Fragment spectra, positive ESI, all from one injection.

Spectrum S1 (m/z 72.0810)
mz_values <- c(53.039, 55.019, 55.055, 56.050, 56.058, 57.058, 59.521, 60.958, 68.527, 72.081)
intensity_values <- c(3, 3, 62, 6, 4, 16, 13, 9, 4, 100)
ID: The ion is C4H10N+. Estimated probability 1.00. It comes off at 1.3 min.
Peaks: m/z 72.081 C4H10N+ (precursor) | m/z 56.050 C3H6N+ (CH4 lost) | m/z 55.055 C4H7+ (NH3 lost)

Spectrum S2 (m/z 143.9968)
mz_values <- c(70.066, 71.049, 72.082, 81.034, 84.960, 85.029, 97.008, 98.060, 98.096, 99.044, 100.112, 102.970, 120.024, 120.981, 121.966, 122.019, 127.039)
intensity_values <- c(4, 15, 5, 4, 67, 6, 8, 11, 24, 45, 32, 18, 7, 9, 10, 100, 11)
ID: Reads as inorganic or metal-containing ion. A better scan would help confirm this. Estimated probability 0.78. It comes off at 1.3 min.

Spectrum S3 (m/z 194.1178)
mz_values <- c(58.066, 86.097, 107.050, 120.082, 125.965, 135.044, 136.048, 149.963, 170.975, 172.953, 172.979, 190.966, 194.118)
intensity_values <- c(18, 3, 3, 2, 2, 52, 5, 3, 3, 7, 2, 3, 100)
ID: Likely formula C11H15NO2 ([M+H]+, ion C11H16NO2+). A better scan would help confirm this. Estimated probability 0.84. It comes off at 1.4 min.
Peaks: m/z 194.118 C11H16NO2+ (precursor) | m/z 135.044 C8H7O2+ (C3H9N lost) | m/z 86.097 C5H12N+ | m/z 58.066 C3H8N+

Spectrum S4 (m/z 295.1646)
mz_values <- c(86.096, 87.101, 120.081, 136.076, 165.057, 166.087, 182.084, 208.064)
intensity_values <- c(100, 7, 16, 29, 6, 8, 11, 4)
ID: [M+H]+ of C15H22N2O4; a weak lead is H-Leu-Tyr-OH, CC(C)CC(N)C(=O)NC(Cc1ccc(O)cc1)C(=O)O or something close to it. Likely class: Carboxylic acids and derivatives. Estimated probability 0.54. It comes off at 1.4 min.
Peaks: m/z 182.084 C12H10N2+• | m/z 166.087 C9H12NO2+ | m/z 136.076 C8H10NO+ | m/z 120.081 C8H10N+ | m/z 86.096 C5H12N+
Chance of each structure for C15H22N2O4 [M+H]+: H-Leu-Tyr-OH, CC(C)CC(N)C(=O)NC(Cc1ccc(O)cc1)C(=O)O: 0.54 | Ile-Tyr, CCC(C)C(N)C(=O)NC(Cc1ccc(O)cc1)C(=O)O: 0.11 | other: 0.35

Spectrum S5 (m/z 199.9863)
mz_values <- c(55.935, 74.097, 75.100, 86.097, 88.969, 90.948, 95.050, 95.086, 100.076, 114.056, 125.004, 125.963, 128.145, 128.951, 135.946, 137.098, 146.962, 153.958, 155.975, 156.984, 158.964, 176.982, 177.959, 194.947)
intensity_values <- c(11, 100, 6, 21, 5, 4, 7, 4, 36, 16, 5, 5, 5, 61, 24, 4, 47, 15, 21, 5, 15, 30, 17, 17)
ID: Reads as inorganic or metal-containing ion. A better scan would help confirm this. Estimated probability 0.67. It comes off at 1.5 min.

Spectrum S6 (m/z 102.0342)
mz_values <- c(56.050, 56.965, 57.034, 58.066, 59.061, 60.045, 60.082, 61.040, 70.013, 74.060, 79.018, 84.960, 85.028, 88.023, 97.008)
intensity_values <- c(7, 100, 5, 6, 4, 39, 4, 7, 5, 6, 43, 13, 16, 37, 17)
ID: No annotation. It comes off at 1.5 min.

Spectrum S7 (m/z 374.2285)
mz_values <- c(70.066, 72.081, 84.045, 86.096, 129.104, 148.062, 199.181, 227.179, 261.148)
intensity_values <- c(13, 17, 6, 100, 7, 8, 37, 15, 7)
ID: [M+H]+ of C17H31N3O6; a weak lead is Ile-Ile-Glu, CCC(C)C(N)C(=O)NC(C(=O)NC(CCC(=O)O)C(=O)O)C(C)CC or something close to it. Estimated probability 0.51. It comes off at 1.5 min.
Peaks: m/z 261.148 C16H21O3+ | m/z 199.181 C11H23N2O+ | m/z 86.096 C5H12N+ | m/z 84.045 C4H6NO+ | m/z 72.081 C4H10N+ | m/z 70.066 C4H8N+
Chance of each structure for C17H31N3O6 [M+H]+: Ile-Ile-Glu, CCC(C)C(N)C(=O)NC(C(=O)NC(CCC(=O)O)C(=O)O)C(C)CC: 0.16 | Leu-Leu-Glu, CC(C)CC(N)C(=O)NC(CC(C)C)C(=O)NC(CCC(=O)O)C(=O)O: 0.10 | Ile-Leu-Glu, CCC(C)C(N)C(=O)NC(CC(C)C)C(=O)NC(CCC(=O)O)C(=O)O: 0.07 | Leu-Ile-Glu, CCC(C)C(NC(=O)C(N)CC(C)C)C(=O)NC(CCC(=O)O)C(=O)O: 0.05 | other: 0.62

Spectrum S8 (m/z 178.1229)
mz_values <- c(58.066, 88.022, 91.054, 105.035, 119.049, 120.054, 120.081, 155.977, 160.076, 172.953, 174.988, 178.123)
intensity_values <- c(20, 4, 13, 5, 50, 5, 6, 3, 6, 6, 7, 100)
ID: The ion is C11H16NO+. A better scan would help confirm this. Estimated probability 0.97. It comes off at 1.5 min.
Peaks: m/z 178.123 C11H16NO+ (precursor) | m/z 120.081 C8H10N+ (C3H6O lost) | m/z 119.049 C8H7O+ (C3H9N lost) | m/z 91.054 C7H7+ (C4H9NO lost) | m/z 58.066 C3H8N+
Chance of each structure for C11H16NO [M]+: (2-formylphenyl)methyl-trimethylazanium, C[N+](C)(C)Cc1ccccc1C=O: 0.25 | (3-formylphenyl)methyl-trimethylazanium, C[N+](C)(C)Cc1cccc(C=O)c1: 0.20 | trimethyl(phenacyl)azanium, C[N+](C)(C)CC(=O)c1ccccc1: 0.09 | other: 0.46

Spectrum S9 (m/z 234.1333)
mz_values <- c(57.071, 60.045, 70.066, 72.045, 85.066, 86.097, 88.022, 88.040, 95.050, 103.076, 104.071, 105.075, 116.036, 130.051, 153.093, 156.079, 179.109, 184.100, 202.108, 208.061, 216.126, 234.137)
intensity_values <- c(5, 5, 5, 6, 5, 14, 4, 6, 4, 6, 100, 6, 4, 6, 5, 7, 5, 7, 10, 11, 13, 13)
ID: Tentatively Methyl pantothenate, COC(=O)CCNC(=O)C(O)C(C)(C)CO (C10H19NO5, [M+H]+). Likely class: Carboxylic acids and derivatives. Estimated probability 0.54. It comes off at 1.5 min.
Peaks: m/z 202.108 C9H16NO4+ (CH4O lost) | m/z 104.071 C4H10NO2+ | m/z 88.040 C3H6NO2+ | m/z 86.097 C5H12N+ | m/z 72.045 C3H6NO+ | m/z 70.066 C4H8N+ | m/z 60.045 C2H6NO+ | m/z 57.071 C4H9+
Chance of each structure for C10H19NO5 [M+H]+: Methyl pantothenate, COC(=O)CCNC(=O)C(O)C(C)(C)CO: 0.54 | CC(CC(=O)O)NC(=O)C(O)C(C)(C)CO: 0.03 | other: 0.43

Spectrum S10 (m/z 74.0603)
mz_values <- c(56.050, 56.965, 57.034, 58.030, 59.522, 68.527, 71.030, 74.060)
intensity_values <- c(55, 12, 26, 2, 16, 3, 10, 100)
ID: The ion is C3H8NO+. May be an in-source fragment. Estimated probability 1.00. It comes off at 1.5 min.
Peaks: m/z 74.060 C3H8NO+ (precursor) | m/z 58.030 C2H4NO+ (CH4 lost) | m/z 57.034 C3H5O+ (NH3 lost) | m/z 56.050 C3H6N+ (H2O lost)

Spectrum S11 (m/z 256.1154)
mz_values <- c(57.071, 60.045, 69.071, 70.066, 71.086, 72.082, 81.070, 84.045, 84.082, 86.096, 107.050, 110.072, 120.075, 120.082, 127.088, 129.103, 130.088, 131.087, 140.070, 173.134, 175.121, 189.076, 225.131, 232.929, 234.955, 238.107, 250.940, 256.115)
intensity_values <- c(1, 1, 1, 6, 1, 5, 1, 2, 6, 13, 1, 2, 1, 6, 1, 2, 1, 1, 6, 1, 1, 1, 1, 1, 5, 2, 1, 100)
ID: Ion formula probably C10H19NNaO5+. A better scan would help confirm this. Estimated probability 0.74. It comes off at 1.6 min.
Peaks: m/z 256.115 C10H19NNaO5+ (precursor) | m/z 189.076 C8H13O5+ (C2H6NNa lost) | m/z 140.070 C7H10NO2+ | m/z 107.050 C7H7O+ | m/z 86.096 C5H12N+ | m/z 84.082 C5H10N+ | m/z 84.045 C4H6NO+ | m/z 81.070 C6H9+ | m/z 72.082 C4H10N+ | m/z 71.086 C5H11+ | m/z 70.066 C4H8N+ | m/z 69.071 C5H9+ | m/z 60.045 C2H6NO+ | m/z 57.071 C4H9+
Chance of each structure for C10H19NO5 [M+Na]+: Hopantenic acid, CC(C)(CO)C(O)C(=O)NCCCC(=O)O: 0.29 | other: 0.71

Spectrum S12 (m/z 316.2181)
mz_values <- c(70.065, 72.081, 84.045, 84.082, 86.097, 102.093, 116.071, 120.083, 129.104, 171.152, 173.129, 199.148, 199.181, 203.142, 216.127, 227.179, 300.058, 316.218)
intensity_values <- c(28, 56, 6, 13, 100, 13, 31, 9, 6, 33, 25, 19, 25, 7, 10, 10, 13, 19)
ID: Fragments with one fitting formula: 116.071 C5H10NO2+, 86.097 C5H12N+, 84.082 C5H10N+, 84.045 C4H6NO+, 72.081 C4H10N+, 70.065 C4H8N+. Commonly read as 86.097 (leucine or isoleucine immonium), 70.065 (proline immonium), though other structures fit. It comes off at 1.6 min.

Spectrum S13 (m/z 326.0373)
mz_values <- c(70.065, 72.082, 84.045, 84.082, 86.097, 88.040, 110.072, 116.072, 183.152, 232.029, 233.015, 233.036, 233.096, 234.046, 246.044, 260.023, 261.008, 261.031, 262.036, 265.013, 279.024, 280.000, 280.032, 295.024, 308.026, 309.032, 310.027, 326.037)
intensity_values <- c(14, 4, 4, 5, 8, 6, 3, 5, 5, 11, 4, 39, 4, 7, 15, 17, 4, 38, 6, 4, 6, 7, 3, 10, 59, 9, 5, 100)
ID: [M+H]+ of C11H11N5O3S2, probably Urothion, CSc1c(C(O)CO)sc2nc3nc(N)[nH]c(=O)c3nc12. Likely class: Pteridines and derivatives. Estimated probability 0.77. It comes off at 1.6 min.
Peaks: m/z 326.037 C11H12N5O3S2+ (precursor) | m/z 308.026 C11H10N5O2S2+ (H2O lost) | m/z 280.032 C10H10N5OS2+ (CH2O2 lost) | m/z 279.024 C10H9N5OS2+• | m/z 261.031 C10H7N5O2S+• | m/z 260.023 C10H6N5O2S+ (CH6OS lost) | m/z 246.044 C10H8N5OS+ (CH4O2S lost) | m/z 233.036 C9H7N5OS+• | m/z 233.015 C6H9N4O2S2+ (C5H3NO lost) | m/z 232.029 C9H6N5OS+ (C2H6O2S lost) | m/z 88.040 C3H6NO2+ | m/z 84.045 C4H6NO+ | m/z 70.065 C4H8N+
Chance of each structure for C11H11N5O3S2 [M+H]+: Urothion, CSc1c(C(O)CO)sc2nc3nc(N)[nH]c(=O)c3nc12: 0.77 | other: 0.23

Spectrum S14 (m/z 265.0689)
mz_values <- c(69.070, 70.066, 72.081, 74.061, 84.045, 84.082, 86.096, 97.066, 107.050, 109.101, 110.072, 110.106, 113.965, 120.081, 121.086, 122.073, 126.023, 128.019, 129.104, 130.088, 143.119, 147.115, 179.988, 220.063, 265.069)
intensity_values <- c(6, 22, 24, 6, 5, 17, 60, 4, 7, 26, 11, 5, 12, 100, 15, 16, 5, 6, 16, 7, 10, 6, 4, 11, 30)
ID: Fragments with one fitting formula: 109.101 C8H13+, 107.050 C7H7O+, 86.096 C5H12N+, 84.082 C5H10N+, 74.061 C3H8NO+, 72.081 C4H10N+, 70.066 C4H8N+, 69.070 C5H9+. Commonly read as 86.096 (leucine or isoleucine immonium), 84.082 (lysine or pipecolate immonium), 70.066 (proline immonium), though other structures fit. It comes off at 1.6 min.

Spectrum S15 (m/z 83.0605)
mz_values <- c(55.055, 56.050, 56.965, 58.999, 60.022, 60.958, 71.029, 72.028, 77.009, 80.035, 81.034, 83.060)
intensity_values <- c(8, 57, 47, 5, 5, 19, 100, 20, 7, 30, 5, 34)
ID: Ion formula probably C4H7N2+. This spectrum alone may not be enough to confirm it. Much of the strong signal is not assigned to this ion. It comes off at 1.6 min.

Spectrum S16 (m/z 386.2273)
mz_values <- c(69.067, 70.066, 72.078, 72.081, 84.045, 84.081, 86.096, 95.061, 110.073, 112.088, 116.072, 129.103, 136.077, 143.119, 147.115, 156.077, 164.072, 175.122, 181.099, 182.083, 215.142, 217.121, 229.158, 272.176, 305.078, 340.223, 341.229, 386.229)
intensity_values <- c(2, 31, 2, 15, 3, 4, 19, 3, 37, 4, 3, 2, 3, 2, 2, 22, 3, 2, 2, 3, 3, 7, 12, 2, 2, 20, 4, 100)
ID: Likely formula C18H31N3O6 ([M+H]+, ion C18H32N3O6+). Estimated probability 0.83. It comes off at 1.6 min.
Peaks: m/z 386.229 C18H32N3O6+ (precursor) | m/z 341.229 C17H31N3O4+• | m/z 340.223 C17H30N3O4+ (CH2O2 lost) | m/z 272.176 C16H22N3O+ | m/z 229.158 C16H21O+ | m/z 215.142 C15H19O+ | m/z 156.077 C6H10N3O2+ | m/z 129.103 C6H13N2O+ | m/z 95.061 C5H7N2+ | m/z 86.096 C5H12N+ | m/z 84.081 C5H10N+ | m/z 84.045 C4H6NO+ | m/z 72.081 C4H10N+ | m/z 70.066 C4H8N+

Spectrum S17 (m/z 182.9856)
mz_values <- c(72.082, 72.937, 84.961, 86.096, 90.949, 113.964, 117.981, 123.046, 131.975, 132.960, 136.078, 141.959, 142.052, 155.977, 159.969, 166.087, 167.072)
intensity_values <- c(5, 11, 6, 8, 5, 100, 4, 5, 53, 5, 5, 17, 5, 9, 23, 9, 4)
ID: Reads as inorganic or metal-containing ion. Estimated probability 0.80. It comes off at 1.6 min.

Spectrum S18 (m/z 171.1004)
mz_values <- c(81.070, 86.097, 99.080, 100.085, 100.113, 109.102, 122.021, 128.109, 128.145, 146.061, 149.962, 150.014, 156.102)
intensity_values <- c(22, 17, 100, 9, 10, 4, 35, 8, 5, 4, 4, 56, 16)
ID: Fragments with one fitting formula: 81.070 C6H9+. It comes off at 1.6 min.

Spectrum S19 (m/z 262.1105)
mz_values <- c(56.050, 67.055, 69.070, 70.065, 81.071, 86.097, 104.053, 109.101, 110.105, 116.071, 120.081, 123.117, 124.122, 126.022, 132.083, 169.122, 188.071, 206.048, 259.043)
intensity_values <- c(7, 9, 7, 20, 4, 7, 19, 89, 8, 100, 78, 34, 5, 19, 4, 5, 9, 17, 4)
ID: Ion formula probably C11H20NO4S+. A better scan would help confirm this. Estimated probability 0.71. It comes off at 1.6 min.
Peaks: m/z 206.048 C7H12NO4S+ (C4H8 lost) | m/z 169.122 C10H17O2+ (CH3NO2S lost) | m/z 126.022 C2H8NO3S+ | m/z 123.117 C9H15+ | m/z 120.081 C8H10N+ | m/z 116.071 C5H10NO2+ | m/z 109.101 C8H13+ | m/z 104.053 C4H10NS+ | m/z 86.097 C5H12N+ | m/z 81.071 C6H9+ | m/z 70.065 C4H8N+ | m/z 69.070 C5H9+ | m/z 67.055 C5H7+ | m/z 56.050 C3H6N+

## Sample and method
Species: Mus musculus
Acquired on: Q-Exactive
Preparation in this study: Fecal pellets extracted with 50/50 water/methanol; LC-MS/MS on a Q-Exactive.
Setting: On counter
Time: collection 7
Dose: 4 weeks
Medium: high-fat diet
Extract: 50/50 water/methanol
Material: feces
Cage: 12
Genotype: LDLR knockout
Treatment: room air control
Latitude and longitude as deposited: 32.84 N, 117.26 W
Dataset: Mouse Fecal Metabolites
Keywords: Mouse, Fecal, Feces
MassIVE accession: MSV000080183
